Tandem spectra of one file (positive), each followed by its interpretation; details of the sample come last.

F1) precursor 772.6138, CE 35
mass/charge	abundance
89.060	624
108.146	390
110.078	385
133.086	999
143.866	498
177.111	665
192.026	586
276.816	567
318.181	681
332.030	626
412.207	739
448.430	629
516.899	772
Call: Best ion formula, uncertain: C40H86NO12+. This spectrum alone may not be enough to confirm it. Eluted at 1.1 min.

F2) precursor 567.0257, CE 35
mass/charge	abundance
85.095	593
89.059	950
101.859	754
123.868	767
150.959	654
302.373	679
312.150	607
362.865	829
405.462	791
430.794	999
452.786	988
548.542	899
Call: Reads as inorganic or metal-containing ion. Eluted at 1.2 min.

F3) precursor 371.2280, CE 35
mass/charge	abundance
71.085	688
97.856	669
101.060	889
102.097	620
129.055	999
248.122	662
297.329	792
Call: Composition C16H35O9+; not identified further. This scan alone may not settle the call. Some main peaks are unassigned, so the spectrum may be mixed. Eluted at 1.2 min.

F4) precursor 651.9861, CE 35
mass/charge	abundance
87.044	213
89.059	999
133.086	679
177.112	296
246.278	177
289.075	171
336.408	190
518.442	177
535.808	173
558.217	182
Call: By mass alone: 133.086 C6H13O3+, 89.059 C4H9O2+, 87.044 C4H7O2+. Often a marker: 133.086 (polyethylene glycol unit), 89.059 (polyethylene glycol unit); isomers are possible. Eluted at 1.2 min.

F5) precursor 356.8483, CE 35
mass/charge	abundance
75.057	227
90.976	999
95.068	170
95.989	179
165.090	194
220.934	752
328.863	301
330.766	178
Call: Reads as inorganic or metal-containing ion. Eluted at 1.3 min.

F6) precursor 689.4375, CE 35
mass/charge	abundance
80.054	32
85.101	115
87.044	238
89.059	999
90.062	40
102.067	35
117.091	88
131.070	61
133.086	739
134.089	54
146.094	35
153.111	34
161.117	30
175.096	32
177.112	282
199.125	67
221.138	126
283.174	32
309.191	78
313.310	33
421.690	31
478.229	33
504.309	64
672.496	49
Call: By mass alone: 133.086 C6H13O3+, 131.070 C6H11O3+, 117.091 C6H13O2+, 89.059 C4H9O2+, 87.044 C4H7O2+, 85.101 C6H13+. Often a marker: 133.086 (polyethylene glycol unit), 89.059 (polyethylene glycol unit); isomers are possible. Ranked ion formulas (unconfirmed): C38H61N2O9+ (score 0.09, explains 84%). Eluted at 1.3 min.

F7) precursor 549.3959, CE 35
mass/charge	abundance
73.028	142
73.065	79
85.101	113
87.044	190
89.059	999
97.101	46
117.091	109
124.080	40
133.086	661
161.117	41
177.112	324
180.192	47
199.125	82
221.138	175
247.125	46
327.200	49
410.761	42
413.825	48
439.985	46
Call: By mass alone: 133.086 C6H13O3+, 117.091 C6H13O2+, 89.059 C4H9O2+, 87.044 C4H7O2+, 85.101 C6H13+, 73.065 C4H9O+, 73.028 C3H5O2+. Often a marker: 133.086 (polyethylene glycol unit), 89.059 (polyethylene glycol unit); isomers are possible. Eluted at 1.3 min.

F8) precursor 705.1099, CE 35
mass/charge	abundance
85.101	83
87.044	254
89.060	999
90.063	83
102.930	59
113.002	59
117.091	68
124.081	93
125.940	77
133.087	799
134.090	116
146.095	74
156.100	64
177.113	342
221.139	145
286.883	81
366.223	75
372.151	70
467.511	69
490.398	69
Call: By mass alone: 87.044 C4H7O2+, 85.101 C6H13+. Eluted at 1.3 min.

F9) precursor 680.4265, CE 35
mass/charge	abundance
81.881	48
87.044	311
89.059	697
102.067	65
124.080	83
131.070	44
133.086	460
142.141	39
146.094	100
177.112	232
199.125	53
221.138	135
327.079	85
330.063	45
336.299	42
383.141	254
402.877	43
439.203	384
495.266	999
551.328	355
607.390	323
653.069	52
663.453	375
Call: By mass alone: 133.086 C6H13O3+, 89.059 C4H9O2+, 87.044 C4H7O2+. Often a marker: 133.086 (polyethylene glycol unit), 89.059 (polyethylene glycol unit); isomers are possible. The spectrum may be mixed. Eluted at 1.3 min.

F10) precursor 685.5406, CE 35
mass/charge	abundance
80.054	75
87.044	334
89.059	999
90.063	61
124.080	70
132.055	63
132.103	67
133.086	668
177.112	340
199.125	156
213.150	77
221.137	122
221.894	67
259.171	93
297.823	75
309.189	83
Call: By mass alone: 133.086 C6H13O3+, 132.055 C7H6N3+, 89.059 C4H9O2+, 87.044 C4H7O2+. Often a marker: 133.086 (polyethylene glycol unit), 89.059 (polyethylene glycol unit); isomers are possible. The spectrum may be mixed. Eluted at 1.3 min.

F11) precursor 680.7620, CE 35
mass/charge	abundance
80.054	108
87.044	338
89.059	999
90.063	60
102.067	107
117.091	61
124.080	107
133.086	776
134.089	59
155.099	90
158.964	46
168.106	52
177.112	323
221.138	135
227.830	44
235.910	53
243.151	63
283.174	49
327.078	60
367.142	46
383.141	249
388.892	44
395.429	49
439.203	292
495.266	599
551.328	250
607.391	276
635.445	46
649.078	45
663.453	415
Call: By mass alone: 133.086 C6H13O3+, 117.091 C6H13O2+, 89.059 C4H9O2+, 87.044 C4H7O2+. Often a marker: 133.086 (polyethylene glycol unit), 89.059 (polyethylene glycol unit); isomers are possible. The spectrum may be mixed. Eluted at 1.3 min.

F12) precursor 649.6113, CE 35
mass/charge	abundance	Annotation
87.044	316	C4H7O2+
89.059	999
133.086	561
146.093	193
255.749	211
282.750	165
408.203	217
496.698	202
510.307	232
525.004	182
615.241	195
Call: Best ion formula, uncertain: C42H81O4+. Eluted at 1.3 min.

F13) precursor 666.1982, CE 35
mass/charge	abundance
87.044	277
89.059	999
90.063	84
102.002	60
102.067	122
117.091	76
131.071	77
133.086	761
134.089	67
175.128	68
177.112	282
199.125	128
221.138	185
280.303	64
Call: By mass alone: 133.086 C6H13O3+, 117.091 C6H13O2+, 89.059 C4H9O2+, 87.044 C4H7O2+. Often a marker: 133.086 (polyethylene glycol unit), 89.059 (polyethylene glycol unit); isomers are possible. The spectrum may be mixed. Eluted at 1.3 min.

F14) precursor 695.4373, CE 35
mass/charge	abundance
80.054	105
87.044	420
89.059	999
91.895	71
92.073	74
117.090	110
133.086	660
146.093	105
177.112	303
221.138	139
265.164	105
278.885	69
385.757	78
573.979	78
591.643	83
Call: By mass alone: 133.086 C6H13O3+, 117.090 C6H13O2+, 89.059 C4H9O2+, 87.044 C4H7O2+. Often a marker: 133.086 (polyethylene glycol unit), 89.059 (polyethylene glycol unit); isomers are possible. Ranked ion formulas (unconfirmed): C38H63O11+ (score 0.24, explains 69%). The spectrum may be mixed. Eluted at 1.3 min.

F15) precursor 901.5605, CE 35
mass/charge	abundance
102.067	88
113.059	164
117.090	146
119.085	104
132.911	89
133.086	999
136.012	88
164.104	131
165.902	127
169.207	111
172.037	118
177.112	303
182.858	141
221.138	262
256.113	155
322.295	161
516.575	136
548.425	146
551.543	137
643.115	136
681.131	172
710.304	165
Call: By mass alone: 133.086 C6H13O3+, 119.085 C9H11+, 113.059 C6H9O2+. Often a marker: 133.086 (polyethylene glycol unit); isomers are possible. The spectrum may be mixed. Eluted at 1.3 min.

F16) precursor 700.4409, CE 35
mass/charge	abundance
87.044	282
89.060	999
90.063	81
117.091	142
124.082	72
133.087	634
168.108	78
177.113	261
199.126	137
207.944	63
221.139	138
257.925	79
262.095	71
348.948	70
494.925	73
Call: By mass alone: 117.091 C6H13O2+, 89.060 C4H9O2+. Often a marker: 89.060 (polyethylene glycol unit); isomers are possible. The spectrum may be mixed. Eluted at 1.3 min.

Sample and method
Species: Homo sapiens
Mass spectrometer: Obitrap ID-X Tribrid
Method: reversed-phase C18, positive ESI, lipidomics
Material: tibial bone
Time: 2-10 days (fresh, pre-placement)
Clinical group: deceased body donor
Decomposition stage: Fresh
Dataset: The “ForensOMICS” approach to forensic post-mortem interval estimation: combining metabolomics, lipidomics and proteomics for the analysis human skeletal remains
